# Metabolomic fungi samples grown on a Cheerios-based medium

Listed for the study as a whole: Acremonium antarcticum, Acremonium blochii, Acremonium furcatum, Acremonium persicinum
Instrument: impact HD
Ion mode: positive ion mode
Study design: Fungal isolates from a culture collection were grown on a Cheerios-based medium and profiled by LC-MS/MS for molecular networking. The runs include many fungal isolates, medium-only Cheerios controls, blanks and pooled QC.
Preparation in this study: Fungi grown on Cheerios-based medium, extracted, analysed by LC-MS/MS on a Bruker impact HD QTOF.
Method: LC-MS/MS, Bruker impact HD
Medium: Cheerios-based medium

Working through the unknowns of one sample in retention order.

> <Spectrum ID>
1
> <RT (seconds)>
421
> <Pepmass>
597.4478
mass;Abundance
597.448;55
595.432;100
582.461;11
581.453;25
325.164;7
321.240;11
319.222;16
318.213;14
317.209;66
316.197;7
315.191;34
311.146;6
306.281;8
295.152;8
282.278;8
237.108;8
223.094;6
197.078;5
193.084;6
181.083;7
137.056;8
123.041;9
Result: Tentative composition C36H62NaO5+.

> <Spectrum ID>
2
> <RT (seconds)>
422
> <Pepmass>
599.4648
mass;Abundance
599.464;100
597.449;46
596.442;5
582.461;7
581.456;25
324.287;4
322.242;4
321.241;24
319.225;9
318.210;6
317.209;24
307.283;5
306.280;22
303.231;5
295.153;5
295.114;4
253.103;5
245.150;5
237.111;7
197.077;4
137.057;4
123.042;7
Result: Tentative composition C36H64NaO5+. This scan alone may not settle the call.

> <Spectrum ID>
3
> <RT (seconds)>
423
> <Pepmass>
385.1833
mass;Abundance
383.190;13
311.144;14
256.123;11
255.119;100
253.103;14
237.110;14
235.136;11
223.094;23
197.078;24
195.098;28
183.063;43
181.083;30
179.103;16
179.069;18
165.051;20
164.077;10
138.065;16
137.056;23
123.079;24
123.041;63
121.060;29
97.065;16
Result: Tentative composition C17H30NaO8+.
Peak formulas, by exact mass: 311.144 = C14H24NaO6+ (loss of C3H6O2); 255.119 = C11H20NaO5+ (loss of C6H10O3); 253.103 = C11H18NaO5+ (loss of C6H12O3); 223.094 = C10H16NaO4+ (loss of C7H14O4); 197.078 = C8H14NaO4+ (loss of C9H16O4); 195.098 = C9H16NaO3+ (loss of C8H14O5); 181.083 = C8H14NaO3+; 179.103 = C9H16NaO2+; 179.069 = C10H11O3+; 165.051 = C7H10NaO3+; 137.056 = C6H10NaO2+; 123.041 = C5H8NaO2+; 97.065 = C6H9O+

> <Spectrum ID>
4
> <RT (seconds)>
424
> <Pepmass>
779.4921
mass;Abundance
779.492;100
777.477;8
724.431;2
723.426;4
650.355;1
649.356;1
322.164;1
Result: Tentative composition C43H71O12+. Another ion of the same compound would help confirm this.

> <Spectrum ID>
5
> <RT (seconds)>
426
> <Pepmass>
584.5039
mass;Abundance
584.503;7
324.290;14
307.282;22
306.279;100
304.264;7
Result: Likely formula C38H65NO3 ([M+H]+, ion C38H66NO3+).
Candidates for C38H65NO3 [M+H]+, with the chance of each: CCC=CCC=CCC=CCCCCCCCC(=O)NCCOC(=O)CCCCCCCC=CCC=CCCCCC (in silico) (0.11); none of these (0.89)
Peak formulas, by exact mass: 584.503 = precursor; 324.290 = C20H38NO2+; 306.279 = C20H36NO+

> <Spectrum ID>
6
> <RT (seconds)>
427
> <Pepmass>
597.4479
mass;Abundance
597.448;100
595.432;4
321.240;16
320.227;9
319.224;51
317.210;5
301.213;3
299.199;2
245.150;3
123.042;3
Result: Tentative composition C36H62NaO5+.
Candidates for C36H62O5 [M+Na]+, with the chance of each: CCC=CCC=CCC(O)CCCCCCCCC(=O)OC(CC=CCC=CCC)CCCCCCCCC(=O)O (0.10); none of these (0.90)
Peak formulas, by exact mass: 597.448 = precursor; 319.224 = C18H32NaO3+; 317.210 = C20H29O3+; 301.213 = C18H30NaO2+; 299.199 = C20H27O2+; 245.150 = C14H22NaO2+; 123.042 = C5H8NaO2+

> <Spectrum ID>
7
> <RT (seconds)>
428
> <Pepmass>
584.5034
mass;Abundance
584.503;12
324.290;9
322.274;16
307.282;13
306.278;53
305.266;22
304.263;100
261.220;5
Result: Likely formula C38H65NO3 ([M+H]+, ion C38H66NO3+). Class: Fatty Acyls.
Candidates for C38H65NO3 [M+H]+, with the chance of each: CCC=CCC=CCC=CCCCCCCCC(=O)NCCOC(=O)CCCCCCCC=CCC=CCCCCC (in silico) (0.11); none of these (0.89)
Peak formulas, by exact mass: 584.503 = precursor; 306.278 = C20H36NO+; 304.263 = C20H34NO+; 261.220 = C18H29O+

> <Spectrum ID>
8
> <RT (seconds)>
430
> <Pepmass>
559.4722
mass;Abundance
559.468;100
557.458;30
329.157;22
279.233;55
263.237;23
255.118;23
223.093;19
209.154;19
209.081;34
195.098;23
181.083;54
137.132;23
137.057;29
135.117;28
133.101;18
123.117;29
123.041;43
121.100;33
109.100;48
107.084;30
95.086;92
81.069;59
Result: Tentative composition C36H63O4+. This scan alone may not settle the call.

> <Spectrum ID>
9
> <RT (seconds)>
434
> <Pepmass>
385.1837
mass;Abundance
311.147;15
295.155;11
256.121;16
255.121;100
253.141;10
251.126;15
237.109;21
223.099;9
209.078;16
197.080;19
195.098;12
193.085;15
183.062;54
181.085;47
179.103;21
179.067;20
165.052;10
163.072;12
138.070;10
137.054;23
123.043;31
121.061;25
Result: Tentative composition C17H30NaO8+.
Peak formulas, by exact mass: 311.147 = C16H23O6+ (loss of CH7NaO2); 255.121 = C13H19O5+ (loss of C4H11NaO3); 253.141 = C14H21O4+ (loss of C3H9NaO4); 251.126 = C14H19O4+ (loss of C3H11NaO4); 237.109 = C11H18NaO4+ (loss of C6H12O4); 209.078 = C9H14NaO4+ (loss of C8H16O4); 197.080 = C10H13O4+ (loss of C7H17NaO4); 195.098 = C9H16NaO3+ (loss of C8H14O5); 193.085 = C11H13O3+ (loss of C6H17NaO5); 183.062 = C7H12NaO4+; 181.085 = C10H13O3+; 179.103 = C9H16NaO2+; 179.067 = C8H12NaO3+; 165.052 = C7H10NaO3+; 163.072 = C8H12NaO2+; 121.061 = C6H10NaO+

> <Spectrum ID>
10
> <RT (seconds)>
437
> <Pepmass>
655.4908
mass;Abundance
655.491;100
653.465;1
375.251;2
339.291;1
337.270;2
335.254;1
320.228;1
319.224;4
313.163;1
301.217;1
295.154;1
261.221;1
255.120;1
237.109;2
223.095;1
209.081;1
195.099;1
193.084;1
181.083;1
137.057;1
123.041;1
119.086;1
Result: Tentative composition C39H68NaO6+.
Peak formulas, by exact mass: 655.491 = precursor; 337.270 = C19H38NaO3+; 335.254 = C19H36NaO3+; 313.163 = C16H25O6+; 295.154 = C16H23O5+; 261.221 = C18H29O+; 255.120 = C11H20NaO5+; 237.109 = C11H18NaO4+; 223.095 = C12H15O4+; 209.081 = C11H13O4+; 195.099 = C9H16NaO3+; 181.083 = C8H14NaO3+; 137.057 = C6H10NaO2+; 123.041 = C5H8NaO2+

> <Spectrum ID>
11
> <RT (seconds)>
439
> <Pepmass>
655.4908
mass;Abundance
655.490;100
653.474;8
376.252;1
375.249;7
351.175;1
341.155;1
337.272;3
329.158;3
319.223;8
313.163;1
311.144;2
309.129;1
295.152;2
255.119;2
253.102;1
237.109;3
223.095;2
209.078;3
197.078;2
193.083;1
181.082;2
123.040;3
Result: Tentative composition C39H68NaO6+.
Peak formulas, by exact mass: 655.490 = precursor; 375.249 = C21H36NaO4+; 351.175 = C17H28NaO6+; 337.272 = C21H37O3+; 319.223 = C18H32NaO3+; 313.163 = C16H25O6+; 309.129 = C14H22NaO6+; 255.119 = C11H20NaO5+; 237.109 = C11H18NaO4+; 223.095 = C12H15O4+; 209.078 = C9H14NaO4+; 197.078 = C8H14NaO4+; 193.083 = C9H14NaO3+; 181.082 = C8H14NaO3+; 123.040 = C5H8NaO2+

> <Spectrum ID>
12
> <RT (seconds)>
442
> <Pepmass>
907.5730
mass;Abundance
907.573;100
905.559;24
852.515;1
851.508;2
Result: Tentative composition C48H84NaO14+. This scan alone may not settle the call.

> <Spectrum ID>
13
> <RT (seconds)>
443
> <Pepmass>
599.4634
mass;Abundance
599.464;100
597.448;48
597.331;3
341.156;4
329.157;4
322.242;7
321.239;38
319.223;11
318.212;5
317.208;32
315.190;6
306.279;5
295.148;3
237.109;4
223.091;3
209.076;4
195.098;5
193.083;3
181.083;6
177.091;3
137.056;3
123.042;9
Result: Tentative composition C36H64NaO5+. This scan alone may not settle the call.
Peak formulas, by exact mass: 599.464 = precursor; 321.239 = C18H34NaO3+; 319.223 = C18H32NaO3+; 317.208 = C18H30NaO3+; 237.109 = C11H18NaO4+; 195.098 = C9H16NaO3+; 193.083 = C9H14NaO3+; 181.083 = C8H14NaO3+; 177.091 = C11H13O2+; 137.056 = C6H10NaO2+; 123.042 = C5H8NaO2+

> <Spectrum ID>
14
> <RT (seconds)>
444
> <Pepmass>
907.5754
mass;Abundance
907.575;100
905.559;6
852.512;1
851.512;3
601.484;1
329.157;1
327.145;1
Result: Tentative composition C48H84NaO14+. This scan alone may not settle the call.

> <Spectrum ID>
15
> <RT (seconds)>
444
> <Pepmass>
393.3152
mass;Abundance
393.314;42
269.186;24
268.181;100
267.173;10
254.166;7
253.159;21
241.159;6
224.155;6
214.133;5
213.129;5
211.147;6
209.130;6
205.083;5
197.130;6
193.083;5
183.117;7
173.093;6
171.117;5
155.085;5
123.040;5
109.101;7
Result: Tentative composition C28H41O+. This scan alone may not settle the call.
Peak formulas, by exact mass: 393.314 = precursor; 268.181 = C19H24O+•; 267.173 = C19H23O+ (loss of C9H18); 253.159 = C18H21O+ (loss of C10H20); 211.147 = C16H19+ (loss of C12H22O); 183.117 = C14H15+; 171.117 = C13H15+; 155.085 = C12H11+; 109.101 = C8H13+

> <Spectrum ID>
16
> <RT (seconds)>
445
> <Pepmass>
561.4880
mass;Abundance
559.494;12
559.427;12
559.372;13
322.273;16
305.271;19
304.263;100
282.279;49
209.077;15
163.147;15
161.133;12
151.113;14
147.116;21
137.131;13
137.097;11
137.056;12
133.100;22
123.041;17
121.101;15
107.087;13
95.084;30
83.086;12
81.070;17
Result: Ion formula C36H65O4+; adduct and structure open.

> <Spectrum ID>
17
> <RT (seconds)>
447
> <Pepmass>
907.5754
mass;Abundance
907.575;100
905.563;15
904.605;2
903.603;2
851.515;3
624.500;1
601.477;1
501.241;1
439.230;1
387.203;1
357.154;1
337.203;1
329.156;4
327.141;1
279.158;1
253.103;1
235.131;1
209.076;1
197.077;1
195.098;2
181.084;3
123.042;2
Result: Tentative composition C48H84NaO14+. This scan alone may not settle the call.

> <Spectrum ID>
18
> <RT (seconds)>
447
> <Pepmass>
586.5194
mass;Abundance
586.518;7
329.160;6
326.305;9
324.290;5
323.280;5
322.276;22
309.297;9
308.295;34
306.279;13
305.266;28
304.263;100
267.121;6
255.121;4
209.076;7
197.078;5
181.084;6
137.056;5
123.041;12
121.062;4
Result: Likely formula C38H67NO3 ([M+H]+, ion C38H68NO3+). This scan alone may not settle the call.
Candidates for C38H67NO3 [M+H]+, with the chance of each: CCCCCC=CCC=CCCCCCCCC(=O)NCCOC(=O)CCCCCCCC=CCC=CCCCCC (in silico) (0.15); CCCCCC=CCC=CCCCCCCCC(=O)N(CCO)C(=O)CCCCCCCC=CCC=CCCCCC (0.04); none of these (0.81)
Peak formulas, by exact mass: 586.518 = precursor; 326.305 = C20H40NO2+; 308.295 = C20H38NO+; 304.263 = C20H34NO+; 181.084 = C10H13O3+

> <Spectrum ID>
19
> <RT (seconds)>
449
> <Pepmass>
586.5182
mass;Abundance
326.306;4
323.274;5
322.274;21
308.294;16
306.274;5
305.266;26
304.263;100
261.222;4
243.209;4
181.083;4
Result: Likely formula C38H67NO3 ([M+H]+, ion C38H68NO3+). This scan alone may not settle the call.
Candidates for C38H67NO3 [M+H]+, with the chance of each: CCCCCC=CCC=CCCCCCCCC(=O)NCCOC(=O)CCCCCCCC=CCC=CCCCCC (in silico) (0.15); CCCCCC=CCC=CCCCCCCCC(=O)N(CCO)C(=O)CCCCCCCC=CCC=CCCCCC (0.04); none of these (0.81)
Peak formulas, by exact mass: 322.274 = C20H36NO2+; 308.294 = C20H38NO+; 304.263 = C20H34NO+; 243.209 = C18H27+

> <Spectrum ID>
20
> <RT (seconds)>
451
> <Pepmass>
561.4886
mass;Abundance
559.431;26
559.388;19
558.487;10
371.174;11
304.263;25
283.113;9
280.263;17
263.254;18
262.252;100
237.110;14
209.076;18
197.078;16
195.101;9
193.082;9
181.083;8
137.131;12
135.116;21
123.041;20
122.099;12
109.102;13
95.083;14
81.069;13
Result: Tentative composition C36H65O4+. Some main peaks are unassigned, so the spectrum may be mixed.

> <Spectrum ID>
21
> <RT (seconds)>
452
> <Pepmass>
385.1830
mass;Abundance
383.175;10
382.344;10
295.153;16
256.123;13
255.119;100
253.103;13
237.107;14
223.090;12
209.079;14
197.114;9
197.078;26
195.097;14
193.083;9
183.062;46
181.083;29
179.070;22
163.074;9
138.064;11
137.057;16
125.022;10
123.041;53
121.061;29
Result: Tentative composition C17H30NaO8+.
Peak formulas, by exact mass: 295.153 = C16H23O5+ (loss of CH7NaO3); 255.119 = C11H20NaO5+ (loss of C6H10O3); 253.103 = C11H18NaO5+ (loss of C6H12O3); 209.079 = C11H13O4+ (loss of C6H17NaO4); 197.114 = C9H18NaO3+ (loss of C8H12O5); 197.078 = C8H14NaO4+ (loss of C9H16O4); 193.083 = C9H14NaO3+ (loss of C8H16O5); 183.062 = C7H12NaO4+; 181.083 = C8H14NaO3+; 179.070 = C10H11O3+; 163.074 = C10H11O2+; 137.057 = C6H10NaO2+; 123.041 = C5H8NaO2+; 121.061 = C6H10NaO+

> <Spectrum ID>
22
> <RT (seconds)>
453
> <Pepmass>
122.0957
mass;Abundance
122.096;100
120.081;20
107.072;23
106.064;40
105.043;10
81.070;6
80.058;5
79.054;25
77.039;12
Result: Likely formula C8H11N ([M+H]+, ion C8H12N+).
Candidates for C8H11N [M+H]+, with the chance of each: 2,4,6-Trimethylpyridine, Cc1cc(C)nc(C)c1 (0.21); 3,5-Xylidine, Cc1cc(C)cc(N)c1 (0.04); 2,3-Xylidine, Cc1cccc(N)c1C (0.03); 2,4-Dimethylaniline, Cc1ccc(N)c(C)c1 (0.03); none of these (0.69)
Peak formulas, by exact mass: 122.096 = precursor; 107.072 = C7H9N+•; 106.064 = C7H8N+ (loss of CH4); 81.070 = C6H9+ (loss of C2H3N); 79.054 = C6H7+ (loss of C2H5N)
